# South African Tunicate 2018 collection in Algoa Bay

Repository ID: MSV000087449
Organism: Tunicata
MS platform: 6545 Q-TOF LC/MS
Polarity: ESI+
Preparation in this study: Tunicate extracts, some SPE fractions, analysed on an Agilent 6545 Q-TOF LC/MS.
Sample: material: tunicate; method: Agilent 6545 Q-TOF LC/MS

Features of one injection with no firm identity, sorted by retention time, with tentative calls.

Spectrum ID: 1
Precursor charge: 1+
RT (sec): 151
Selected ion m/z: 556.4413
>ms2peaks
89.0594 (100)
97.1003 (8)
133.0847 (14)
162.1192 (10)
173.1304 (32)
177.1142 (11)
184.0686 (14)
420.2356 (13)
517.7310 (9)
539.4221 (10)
Main product ions: 97.1003 C7H13+, 89.0594 C4H9O2+. Likely formula C28H58O9 ([M+NH4]+, ion C28H62NO9+). Confidence 0.88.
Structure candidates for C28H58O9 [M+NH4]+, most likely first: Octaethylene glycol monododecyl ether, CCCCCCCCCCCCOCCOCCOCCOCCOCCOCCOCCOCCO, p=47%; something else, p=53%

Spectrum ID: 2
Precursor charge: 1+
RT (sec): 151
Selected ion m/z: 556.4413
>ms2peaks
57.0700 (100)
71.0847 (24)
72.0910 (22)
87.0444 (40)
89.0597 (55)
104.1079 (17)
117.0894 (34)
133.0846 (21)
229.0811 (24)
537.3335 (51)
Tentatively Octaethylene glycol monododecyl ether, CCCCCCCCCCCCOCCOCCOCCOCCOCCOCCOCCOCCO or a related isomer (C28H58O9, [M+NH4]+). Likely class: Organooxygen compounds. Confidence 0.52.
Structure candidates for C28H58O9 [M+NH4]+, most likely first: Octaethylene glycol monododecyl ether, CCCCCCCCCCCCOCCOCCOCCOCCOCCOCCOCCOCCO, p=52%; CCCCCCOCCOCCOCCOCCOCCOCCOCCOCCOCCCCCC, p=7%; CCCCCCCCOCCOCCOCCOCCOCCOCCOCCOCCOCCCC, p=6%; something else, p=35%

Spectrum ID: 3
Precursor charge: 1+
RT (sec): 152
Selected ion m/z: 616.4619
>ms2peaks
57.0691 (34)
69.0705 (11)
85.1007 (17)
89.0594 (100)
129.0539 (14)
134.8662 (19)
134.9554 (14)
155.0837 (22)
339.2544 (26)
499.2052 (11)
Likely formula C30H62O11 ([M+NH4]+, ion C30H66NO11+). Confidence 0.87.
Structure candidates for C30H62O11 [M+NH4]+, most likely first: CCCCCCCCCCOCCOCCOCCOCCOCCOCCOCCOCCOCCOCCO, p=46%; CCCCCCCCCCCCOOCCOCCOCCOCCOCCOCCOCCOCCOCCO, p=12%; CCCCCCOCCOCCOCCOCCOCCOCCOCCOCCOCCOCCOCCCC, p=7%; something else, p=35%

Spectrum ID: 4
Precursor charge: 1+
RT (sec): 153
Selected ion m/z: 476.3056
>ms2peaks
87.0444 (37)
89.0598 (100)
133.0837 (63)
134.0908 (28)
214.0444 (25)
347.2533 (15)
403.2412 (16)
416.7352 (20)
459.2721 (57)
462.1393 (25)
Main product ions: 89.0598 C4H9O2+, 87.0444 C4H7O2+. [M+NH4]+ of C20H42O11, probably decaethylene glycol, OCCOCCOCCOCCOCCOCCOCCOCCOCCOCCO.

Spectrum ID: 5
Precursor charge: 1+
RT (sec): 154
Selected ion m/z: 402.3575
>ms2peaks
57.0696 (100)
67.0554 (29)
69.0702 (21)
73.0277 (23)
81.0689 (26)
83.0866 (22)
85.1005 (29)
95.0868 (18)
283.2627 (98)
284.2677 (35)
Ion formula probably C23H48NO4+. This scan alone may not settle the call. Confidence 0.84.

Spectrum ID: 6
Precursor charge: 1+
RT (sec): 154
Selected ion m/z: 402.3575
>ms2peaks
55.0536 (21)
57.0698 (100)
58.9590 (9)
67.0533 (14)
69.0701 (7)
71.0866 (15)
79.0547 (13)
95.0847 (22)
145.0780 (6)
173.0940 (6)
Ion formula C23H48NO4+; adduct and structure open. This scan alone may not settle the call. Confidence 0.97.
Structure candidates for C23H48NO4 [M]+, most likely first: 2-hexadecanoyloxyethyl-bis(2-hydroxyethyl)-methylazanium, CCCCCCCCCCCCCCCC(=O)OCC[N+](C)(CCO)CCO, p=33%; something else, p=67%

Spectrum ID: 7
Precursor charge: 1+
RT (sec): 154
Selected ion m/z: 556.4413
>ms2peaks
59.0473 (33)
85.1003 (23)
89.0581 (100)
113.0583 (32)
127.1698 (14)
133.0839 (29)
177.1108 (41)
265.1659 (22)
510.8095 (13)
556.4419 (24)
Ion formula C28H62NO9+; adduct and structure open. Some main peaks are unassigned, so the spectrum may be mixed.

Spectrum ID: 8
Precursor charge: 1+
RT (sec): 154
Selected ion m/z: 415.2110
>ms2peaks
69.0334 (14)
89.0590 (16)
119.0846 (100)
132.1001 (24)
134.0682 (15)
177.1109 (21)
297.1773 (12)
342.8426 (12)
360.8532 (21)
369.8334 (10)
Ion formula probably C24H31O6+. Confidence 0.68.
Structure candidates for C24H30O6 [M+H]+, most likely first: Austinoneol, C=C1C2(C)CC3=C(C)C4(C=CC(=O)OC4(C)C)CCC3(C)C1(C(=O)OC)C(=O)C2O, p=14%; something else, p=86%
